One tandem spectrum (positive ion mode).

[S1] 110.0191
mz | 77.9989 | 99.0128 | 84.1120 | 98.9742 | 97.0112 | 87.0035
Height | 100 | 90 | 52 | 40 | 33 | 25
Reads as magnesium adduct ion (MgC2H7O2Na+). This scan alone may not settle the call. Retention time: 3.4 min.

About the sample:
Sample origin: Mus musculus
Acquired on: maXis
Health: autism spectrum disorder model
Title: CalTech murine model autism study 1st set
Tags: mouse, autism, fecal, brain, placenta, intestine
